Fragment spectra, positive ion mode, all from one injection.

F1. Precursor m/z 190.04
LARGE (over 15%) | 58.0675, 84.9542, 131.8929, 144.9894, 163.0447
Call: Likely inorganic or metal-containing ion. This scan alone may not settle the call. Retention time: 3.1 min.

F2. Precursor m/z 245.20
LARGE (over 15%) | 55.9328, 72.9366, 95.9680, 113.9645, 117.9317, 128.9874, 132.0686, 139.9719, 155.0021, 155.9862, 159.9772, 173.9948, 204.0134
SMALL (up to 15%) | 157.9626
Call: Likely inorganic or metal-containing ion. This scan alone may not settle the call. Retention time: 3.1 min.

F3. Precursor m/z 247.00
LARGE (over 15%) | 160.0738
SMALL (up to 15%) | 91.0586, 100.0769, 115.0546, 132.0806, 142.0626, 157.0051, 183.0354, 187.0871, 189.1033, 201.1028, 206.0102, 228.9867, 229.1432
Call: No confident match or formula. Retention time: 3.1 min.

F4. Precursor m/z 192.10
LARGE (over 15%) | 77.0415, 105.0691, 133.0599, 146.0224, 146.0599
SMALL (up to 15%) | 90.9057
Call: Likely inorganic or metal-containing ion. This scan alone may not settle the call. Retention time: 3.1 min.

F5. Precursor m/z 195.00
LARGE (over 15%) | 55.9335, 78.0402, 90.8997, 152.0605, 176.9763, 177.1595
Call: Likely inorganic or metal-containing ion. This scan alone may not settle the call. Retention time: 3.1 min.

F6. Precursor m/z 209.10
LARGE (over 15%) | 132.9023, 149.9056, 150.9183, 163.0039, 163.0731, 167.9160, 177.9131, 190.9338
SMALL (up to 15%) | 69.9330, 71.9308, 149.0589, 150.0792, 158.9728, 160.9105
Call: Likely inorganic or metal-containing ion. Retention time: 3.1 min.

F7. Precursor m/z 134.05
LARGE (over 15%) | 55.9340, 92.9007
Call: Likely inorganic or metal-containing ion. This scan alone may not settle the call. Retention time: 3.1 min.

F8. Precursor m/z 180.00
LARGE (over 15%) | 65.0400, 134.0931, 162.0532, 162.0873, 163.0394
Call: Likely inorganic or metal-containing ion. This scan alone may not settle the call. Retention time: 3.1 min.

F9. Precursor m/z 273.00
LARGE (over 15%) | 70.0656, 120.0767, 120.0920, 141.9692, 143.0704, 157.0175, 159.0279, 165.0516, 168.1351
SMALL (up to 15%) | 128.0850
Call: Fragments with one fitting formula: 70.0656 C4H8N+. Possible markers: 70.0656 (proline immonium). Retention time: 3.1 min.

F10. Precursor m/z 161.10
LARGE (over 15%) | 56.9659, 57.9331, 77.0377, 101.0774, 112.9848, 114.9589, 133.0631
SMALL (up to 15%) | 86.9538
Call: Likely inorganic or metal-containing ion. This scan alone may not settle the call. Retention time: 3.1 min.

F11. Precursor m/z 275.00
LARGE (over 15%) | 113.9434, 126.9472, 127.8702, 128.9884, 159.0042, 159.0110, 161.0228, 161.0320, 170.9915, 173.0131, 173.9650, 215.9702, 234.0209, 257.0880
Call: Likely inorganic or metal-containing ion. This scan alone may not settle the call. Retention time: 3.1 min.

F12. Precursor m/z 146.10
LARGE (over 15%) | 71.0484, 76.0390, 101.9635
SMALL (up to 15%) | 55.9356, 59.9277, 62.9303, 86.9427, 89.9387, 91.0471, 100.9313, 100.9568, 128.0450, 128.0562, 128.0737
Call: Likely inorganic or metal-containing ion. This scan alone may not settle the call. Retention time: 3.1 min.

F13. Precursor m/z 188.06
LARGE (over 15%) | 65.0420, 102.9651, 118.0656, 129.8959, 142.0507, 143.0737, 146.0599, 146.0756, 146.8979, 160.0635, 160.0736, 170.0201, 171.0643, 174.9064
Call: Likely inorganic or metal-containing ion. This scan alone may not settle the call. Retention time: 3.1 min.

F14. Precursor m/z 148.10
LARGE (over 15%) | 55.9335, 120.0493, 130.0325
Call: Likely inorganic or metal-containing ion. This scan alone may not settle the call. Retention time: 3.1 min.

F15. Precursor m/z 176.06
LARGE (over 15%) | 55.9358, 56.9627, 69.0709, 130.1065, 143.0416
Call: Likely inorganic or metal-containing ion. This scan alone may not settle the call. Retention time: 3.1 min.

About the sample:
Organism or sample type: Mus musculus
MS platform: ABI Sciex 5600 TripleTOF
This injection: genotype: wild type; material: serum; treatment: none (chow diet); chromatography: Reversed phase; ACQUITY UPLC BEH C18 (100 x 2.1mm,1.7um)
Dataset: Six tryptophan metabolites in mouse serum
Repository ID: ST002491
